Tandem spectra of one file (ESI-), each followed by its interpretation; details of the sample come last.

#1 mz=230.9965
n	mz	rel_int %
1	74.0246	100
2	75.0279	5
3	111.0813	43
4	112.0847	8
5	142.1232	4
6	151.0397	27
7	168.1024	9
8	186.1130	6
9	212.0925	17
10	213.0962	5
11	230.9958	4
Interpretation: Ion formula C8H7O6S-; adduct and structure open. This scan alone may not settle the call. Much of the strong signal is not assigned to this ion. The spectrum may be mixed. tR 205 s. Energy setting: 30.

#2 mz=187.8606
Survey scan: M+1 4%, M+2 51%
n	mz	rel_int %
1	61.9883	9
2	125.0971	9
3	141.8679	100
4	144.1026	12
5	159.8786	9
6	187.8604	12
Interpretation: Likely inorganic or metal-containing ion. tR 205 s. Energy setting: 30.

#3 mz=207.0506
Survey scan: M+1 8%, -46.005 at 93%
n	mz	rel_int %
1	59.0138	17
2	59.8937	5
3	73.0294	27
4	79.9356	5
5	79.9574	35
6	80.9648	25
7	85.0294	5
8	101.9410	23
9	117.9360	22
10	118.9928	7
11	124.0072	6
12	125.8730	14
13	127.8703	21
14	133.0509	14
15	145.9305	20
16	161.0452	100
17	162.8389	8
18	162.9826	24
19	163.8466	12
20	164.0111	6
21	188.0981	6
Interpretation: Ion formula C7H11O7-; adduct and structure open. This scan alone may not settle the call. tR 205 s. Energy setting: 30.

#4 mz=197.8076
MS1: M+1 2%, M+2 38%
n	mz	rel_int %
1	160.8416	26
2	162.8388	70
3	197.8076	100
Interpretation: Likely inorganic or metal-containing ion. This scan alone may not settle the call. tR 205 s. Energy setting: 30.

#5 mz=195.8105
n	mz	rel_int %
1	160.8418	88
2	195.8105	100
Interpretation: Likely inorganic or metal-containing ion. tR 206 s. Energy setting: 30.

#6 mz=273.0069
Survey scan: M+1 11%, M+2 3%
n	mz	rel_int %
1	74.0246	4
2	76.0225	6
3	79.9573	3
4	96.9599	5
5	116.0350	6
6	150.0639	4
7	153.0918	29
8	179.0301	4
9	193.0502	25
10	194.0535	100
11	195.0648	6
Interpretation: C10H9O7S-; most likely C10H10O7S as [M-H]-. No structure assigned. Much of the strong signal is not assigned to this ion. tR 206 s. Energy setting: 30.

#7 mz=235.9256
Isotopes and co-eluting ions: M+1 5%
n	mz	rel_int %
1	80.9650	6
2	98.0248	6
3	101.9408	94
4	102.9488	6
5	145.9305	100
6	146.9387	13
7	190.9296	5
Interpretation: Likely inorganic or metal-containing ion. tR 207 s. Energy setting: 30.

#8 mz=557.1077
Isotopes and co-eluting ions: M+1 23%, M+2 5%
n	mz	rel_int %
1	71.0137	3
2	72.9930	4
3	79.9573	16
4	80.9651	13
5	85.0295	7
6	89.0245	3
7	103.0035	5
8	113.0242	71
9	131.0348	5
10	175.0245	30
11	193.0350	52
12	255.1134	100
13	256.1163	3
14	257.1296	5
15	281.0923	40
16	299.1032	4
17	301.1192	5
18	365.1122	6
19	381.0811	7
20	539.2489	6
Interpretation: No annotation. tR 207 s. Energy setting: 30.

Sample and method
Organism: Mus musculus
Acquired on: Thermo Orbitrap Exploris 120
Study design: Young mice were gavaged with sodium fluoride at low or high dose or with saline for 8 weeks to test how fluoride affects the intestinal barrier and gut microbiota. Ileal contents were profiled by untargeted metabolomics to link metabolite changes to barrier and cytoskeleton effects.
Time: 8 weeks
Material: ileal contents
Dose: 0 mg/kg
Extract: 80% methanol-water
Strain: C57BL/6J
Treatment: saline control (gavage)
Study: High fluoride exposure disrupts the intestinal microbiota and induces intestinal barrier damage
